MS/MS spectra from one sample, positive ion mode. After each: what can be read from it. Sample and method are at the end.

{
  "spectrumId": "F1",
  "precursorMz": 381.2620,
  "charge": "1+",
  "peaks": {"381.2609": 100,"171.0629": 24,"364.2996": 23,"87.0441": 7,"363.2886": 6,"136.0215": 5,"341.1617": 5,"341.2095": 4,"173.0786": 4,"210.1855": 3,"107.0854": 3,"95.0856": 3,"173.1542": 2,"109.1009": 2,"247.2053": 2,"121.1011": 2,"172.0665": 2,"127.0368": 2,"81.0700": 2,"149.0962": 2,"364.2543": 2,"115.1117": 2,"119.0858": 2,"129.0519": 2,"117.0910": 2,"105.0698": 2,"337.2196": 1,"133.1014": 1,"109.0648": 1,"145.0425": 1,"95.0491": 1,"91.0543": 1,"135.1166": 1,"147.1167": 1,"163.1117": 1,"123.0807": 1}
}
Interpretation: Low-mass fragments fit 173.1542 C10H21O2+, 147.1167 C11H15+, 135.1166 C10H15+, 133.1014 C10H13+, 121.1011 C9H13+, 119.0858 C9H11+, 109.1009 C8H13+, 107.0854 C8H11+, 105.0698 C8H9+, 95.0856 C7H11+, 91.0543 C7H7+, 87.0441 C4H7O2+, 81.0700 C6H9+. tR 582 s.

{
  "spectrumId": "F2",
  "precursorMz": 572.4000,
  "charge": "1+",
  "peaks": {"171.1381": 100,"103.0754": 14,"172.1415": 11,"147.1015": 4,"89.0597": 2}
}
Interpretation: Unassigned. tR 587 s.

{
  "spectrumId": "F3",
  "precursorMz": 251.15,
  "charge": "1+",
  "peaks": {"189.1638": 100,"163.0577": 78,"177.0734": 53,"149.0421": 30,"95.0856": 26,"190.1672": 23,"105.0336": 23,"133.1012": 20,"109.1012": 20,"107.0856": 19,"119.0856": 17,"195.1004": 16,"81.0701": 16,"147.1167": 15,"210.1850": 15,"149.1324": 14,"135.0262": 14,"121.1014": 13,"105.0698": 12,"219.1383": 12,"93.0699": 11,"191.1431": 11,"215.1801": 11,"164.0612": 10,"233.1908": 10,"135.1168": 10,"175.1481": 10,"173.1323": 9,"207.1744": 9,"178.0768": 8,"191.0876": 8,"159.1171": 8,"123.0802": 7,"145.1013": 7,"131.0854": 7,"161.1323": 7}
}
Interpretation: Low-mass fragments fit 173.1323 C13H17+, 161.1323 C12H17+, 149.1324 C11H17+, 147.1167 C11H15+, 145.1013 C11H13+, 135.1168 C10H15+, 133.1012 C10H13+, 131.0854 C10H11+, 119.0856 C9H11+, 109.1012 C8H13+, 107.0856 C8H11+, 105.0698 C8H9+, 95.0856 C7H11+, 93.0699 C7H9+. tR 588 s.

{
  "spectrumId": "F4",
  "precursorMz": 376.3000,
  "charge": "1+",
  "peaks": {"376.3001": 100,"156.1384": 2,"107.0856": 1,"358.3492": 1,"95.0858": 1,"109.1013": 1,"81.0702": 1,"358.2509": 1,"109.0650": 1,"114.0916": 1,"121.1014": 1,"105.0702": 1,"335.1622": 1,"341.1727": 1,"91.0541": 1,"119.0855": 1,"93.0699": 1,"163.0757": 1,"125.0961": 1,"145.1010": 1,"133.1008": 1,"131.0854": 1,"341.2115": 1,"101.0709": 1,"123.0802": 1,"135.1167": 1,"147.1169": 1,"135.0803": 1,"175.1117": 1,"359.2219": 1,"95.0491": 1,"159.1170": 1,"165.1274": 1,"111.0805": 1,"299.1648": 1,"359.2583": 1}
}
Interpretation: Low-mass fragments fit 159.1170 C12H15+, 147.1169 C11H15+, 145.1010 C11H13+, 135.1167 C10H15+, 133.1008 C10H13+, 131.0854 C10H11+, 121.1014 C9H13+, 119.0855 C9H11+, 109.1013 C8H13+, 107.0856 C8H11+, 105.0702 C8H9+, 101.0709 C4H9N2O+, 95.0858 C7H11+, 93.0699 C7H9+, 91.0541 C7H7+, 81.0702 C6H9+. tR 592 s.

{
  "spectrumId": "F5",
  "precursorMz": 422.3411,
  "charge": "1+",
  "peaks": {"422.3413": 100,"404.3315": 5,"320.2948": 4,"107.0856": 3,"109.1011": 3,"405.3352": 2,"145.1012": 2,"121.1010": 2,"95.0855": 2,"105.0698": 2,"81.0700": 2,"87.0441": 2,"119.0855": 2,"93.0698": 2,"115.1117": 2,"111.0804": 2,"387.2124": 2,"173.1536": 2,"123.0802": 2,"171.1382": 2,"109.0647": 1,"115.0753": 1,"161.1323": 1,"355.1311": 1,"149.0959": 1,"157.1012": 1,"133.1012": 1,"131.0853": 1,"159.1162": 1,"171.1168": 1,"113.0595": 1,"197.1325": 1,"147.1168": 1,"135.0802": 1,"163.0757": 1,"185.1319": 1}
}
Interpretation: Low-mass fragments fit 171.1168 C13H15+, 161.1323 C12H17+, 159.1162 C12H15+, 157.1012 C12H13+, 147.1168 C11H15+, 145.1012 C11H13+, 133.1012 C10H13+, 131.0853 C10H11+, 121.1010 C9H13+, 119.0855 C9H11+, 109.1011 C8H13+, 107.0856 C8H11+, 105.0698 C8H9+, 95.0855 C7H11+, 93.0698 C7H9+, 87.0441 C4H7O2+, 81.0700 C6H9+. tR 597 s.

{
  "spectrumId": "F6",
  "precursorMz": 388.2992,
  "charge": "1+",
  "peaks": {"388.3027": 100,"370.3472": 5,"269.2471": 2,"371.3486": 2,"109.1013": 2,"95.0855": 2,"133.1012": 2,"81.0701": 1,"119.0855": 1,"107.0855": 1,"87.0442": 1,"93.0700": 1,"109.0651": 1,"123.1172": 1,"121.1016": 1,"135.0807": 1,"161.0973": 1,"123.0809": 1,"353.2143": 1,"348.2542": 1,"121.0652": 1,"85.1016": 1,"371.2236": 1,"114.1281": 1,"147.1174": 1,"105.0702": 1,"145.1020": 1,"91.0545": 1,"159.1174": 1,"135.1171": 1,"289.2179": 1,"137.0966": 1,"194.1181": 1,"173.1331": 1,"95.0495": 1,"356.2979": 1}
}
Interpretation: Low-mass fragments fit 173.1331 C13H17+, 159.1174 C12H15+, 147.1174 C11H15+, 145.1020 C11H13+, 137.0966 C9H13O+, 135.1171 C10H15+, 133.1012 C10H13+, 123.1172 C9H15+, 123.0809 C8H11O+, 121.1016 C9H13+, 121.0652 C8H9O+, 119.0855 C9H11+, 114.1281 C7H16N+, 109.1013 C8H13+, 109.0651 C7H9O+, 107.0855 C8H11+, 105.0702 C8H9+, 95.0855 C7H11+, 95.0495 C6H7O+, 93.0700 C7H9+, 91.0545 C7H7+, 87.0442 C4H7O2+, 85.1016 C6H13+, 81.0701 C6H9+. tR 600 s.

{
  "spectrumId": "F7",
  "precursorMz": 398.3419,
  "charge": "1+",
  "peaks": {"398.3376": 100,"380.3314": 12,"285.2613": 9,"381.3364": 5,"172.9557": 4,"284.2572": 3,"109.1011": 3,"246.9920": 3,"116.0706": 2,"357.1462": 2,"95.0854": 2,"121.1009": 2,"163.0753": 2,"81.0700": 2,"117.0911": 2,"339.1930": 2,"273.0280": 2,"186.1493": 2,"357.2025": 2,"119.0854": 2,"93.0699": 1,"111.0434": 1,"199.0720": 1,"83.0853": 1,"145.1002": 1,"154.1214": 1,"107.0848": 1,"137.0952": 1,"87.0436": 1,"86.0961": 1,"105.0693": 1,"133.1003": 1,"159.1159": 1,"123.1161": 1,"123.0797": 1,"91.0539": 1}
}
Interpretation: Low-mass fragments fit 123.1161 C9H15+, 121.1009 C9H13+, 119.0854 C9H11+, 116.0706 C5H10NO2+, 109.1011 C8H13+, 107.0848 C8H11+, 105.0693 C8H9+, 95.0854 C7H11+, 93.0699 C7H9+, 91.0539 C7H7+, 87.0436 C4H7O2+, 86.0961 C5H12N+, 83.0853 C6H11+, 81.0700 C6H9+. tR 602 s.

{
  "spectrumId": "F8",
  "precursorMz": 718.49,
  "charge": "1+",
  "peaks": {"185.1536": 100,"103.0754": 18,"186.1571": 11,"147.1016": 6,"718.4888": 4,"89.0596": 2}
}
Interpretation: Not annotated. tR 602 s.

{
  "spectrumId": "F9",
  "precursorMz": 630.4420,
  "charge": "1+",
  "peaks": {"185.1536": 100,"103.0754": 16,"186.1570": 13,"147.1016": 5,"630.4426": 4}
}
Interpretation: Unassigned. tR 605 s.

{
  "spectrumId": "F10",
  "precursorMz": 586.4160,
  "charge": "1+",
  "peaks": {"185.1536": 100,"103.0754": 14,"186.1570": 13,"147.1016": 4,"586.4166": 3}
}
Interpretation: No confident match or formula. tR 606 s.

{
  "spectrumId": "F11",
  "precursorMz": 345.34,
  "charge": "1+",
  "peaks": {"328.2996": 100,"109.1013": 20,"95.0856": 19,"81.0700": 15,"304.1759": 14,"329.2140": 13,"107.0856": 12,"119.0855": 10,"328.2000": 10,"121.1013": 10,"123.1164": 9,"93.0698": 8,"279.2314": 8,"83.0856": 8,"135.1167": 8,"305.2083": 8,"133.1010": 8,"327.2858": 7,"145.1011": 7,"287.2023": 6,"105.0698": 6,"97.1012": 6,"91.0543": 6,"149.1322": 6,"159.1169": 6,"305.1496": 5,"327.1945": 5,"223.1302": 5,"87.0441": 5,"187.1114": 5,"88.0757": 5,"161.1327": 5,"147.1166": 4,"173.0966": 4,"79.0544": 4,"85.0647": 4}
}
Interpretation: Low-mass fragments fit 145.1011 C11H13+, 135.1167 C10H15+, 133.1010 C10H13+, 123.1164 C9H15+, 121.1013 C9H13+, 119.0855 C9H11+, 109.1013 C8H13+, 107.0856 C8H11+, 105.0698 C8H9+, 97.1012 C7H13+, 95.0856 C7H11+, 93.0698 C7H9+, 91.0543 C7H7+, 87.0441 C4H7O2+, 83.0856 C6H11+, 81.0700 C6H9+. tR 610 s.

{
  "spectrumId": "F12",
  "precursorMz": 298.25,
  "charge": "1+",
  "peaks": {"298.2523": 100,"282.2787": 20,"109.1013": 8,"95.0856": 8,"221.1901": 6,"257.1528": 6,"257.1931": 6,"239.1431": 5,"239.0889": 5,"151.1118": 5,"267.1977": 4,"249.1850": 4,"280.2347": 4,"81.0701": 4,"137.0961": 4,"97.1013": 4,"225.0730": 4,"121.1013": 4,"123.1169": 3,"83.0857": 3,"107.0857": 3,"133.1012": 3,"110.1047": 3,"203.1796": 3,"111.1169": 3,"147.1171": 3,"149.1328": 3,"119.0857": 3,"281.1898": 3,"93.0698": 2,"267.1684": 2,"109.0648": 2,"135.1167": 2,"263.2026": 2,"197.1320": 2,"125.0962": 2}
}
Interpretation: Low-mass fragments fit 149.1328 C11H17+, 147.1171 C11H15+, 135.1167 C10H15+, 133.1012 C10H13+, 123.1169 C9H15+, 121.1013 C9H13+, 119.0857 C9H11+, 111.1169 C8H15+, 109.1013 C8H13+, 107.0857 C8H11+, 97.1013 C7H13+, 95.0856 C7H11+, 93.0698 C7H9+, 83.0857 C6H11+, 81.0701 C6H9+. tR 613 s.

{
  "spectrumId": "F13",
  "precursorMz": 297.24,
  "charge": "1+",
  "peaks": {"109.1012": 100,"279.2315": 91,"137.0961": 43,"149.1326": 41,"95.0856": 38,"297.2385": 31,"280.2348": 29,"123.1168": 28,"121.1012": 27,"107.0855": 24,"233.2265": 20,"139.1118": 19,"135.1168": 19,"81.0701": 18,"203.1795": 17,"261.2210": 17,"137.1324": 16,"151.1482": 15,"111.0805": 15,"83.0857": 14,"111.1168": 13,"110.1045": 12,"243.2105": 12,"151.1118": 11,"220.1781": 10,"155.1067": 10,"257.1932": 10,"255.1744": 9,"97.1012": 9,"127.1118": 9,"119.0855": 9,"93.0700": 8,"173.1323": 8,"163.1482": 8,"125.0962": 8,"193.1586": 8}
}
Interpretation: Low-mass fragments fit 97.1012 C7H13+, 95.0856 C7H11+, 93.0700 C7H9+, 83.0857 C6H11+, 81.0701 C6H9+. tR 614 s.

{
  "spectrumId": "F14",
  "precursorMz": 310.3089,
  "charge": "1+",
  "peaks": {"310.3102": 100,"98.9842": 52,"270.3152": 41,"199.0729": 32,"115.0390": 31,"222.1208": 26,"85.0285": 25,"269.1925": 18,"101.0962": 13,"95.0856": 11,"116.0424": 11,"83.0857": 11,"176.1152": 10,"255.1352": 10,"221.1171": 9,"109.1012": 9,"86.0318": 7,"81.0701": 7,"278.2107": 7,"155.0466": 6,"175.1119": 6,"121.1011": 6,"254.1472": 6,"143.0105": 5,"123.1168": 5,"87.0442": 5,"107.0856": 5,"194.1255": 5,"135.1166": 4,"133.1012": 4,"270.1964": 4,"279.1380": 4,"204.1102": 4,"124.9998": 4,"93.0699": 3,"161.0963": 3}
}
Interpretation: Low-mass fragments fit 123.1168 C9H15+, 109.1012 C8H13+, 107.0856 C8H11+, 95.0856 C7H11+, 93.0699 C7H9+, 87.0442 C4H7O2+, 85.0285 C4H5O2+, 83.0857 C6H11+, 81.0701 C6H9+. tR 616 s.

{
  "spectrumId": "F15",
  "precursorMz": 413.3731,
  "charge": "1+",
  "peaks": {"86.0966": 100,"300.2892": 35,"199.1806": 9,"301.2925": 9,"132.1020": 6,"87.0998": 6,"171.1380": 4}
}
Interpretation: Low-mass fragments fit 86.0966 C5H12N+. tR 617 s.

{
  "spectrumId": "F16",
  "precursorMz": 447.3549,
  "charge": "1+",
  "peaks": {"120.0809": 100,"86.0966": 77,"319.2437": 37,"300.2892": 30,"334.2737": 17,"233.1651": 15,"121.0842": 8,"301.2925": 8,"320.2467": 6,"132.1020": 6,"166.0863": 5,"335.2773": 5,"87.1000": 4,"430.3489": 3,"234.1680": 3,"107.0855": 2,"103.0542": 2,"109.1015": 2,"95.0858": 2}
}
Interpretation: Low-mass fragments fit 120.0809 C8H10N+, 86.0966 C5H12N+. tR 618 s.

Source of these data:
Source given for the study: environmental samples
Mass spectrometer: Q Exactive
Preparation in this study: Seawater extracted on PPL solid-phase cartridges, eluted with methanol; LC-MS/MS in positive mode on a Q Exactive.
Extract: PPL solid-phase extraction
Material: seawater dissolved organic matter
Method: positive mode
Data set: Marine DOM Hawaii K-Bay Survey
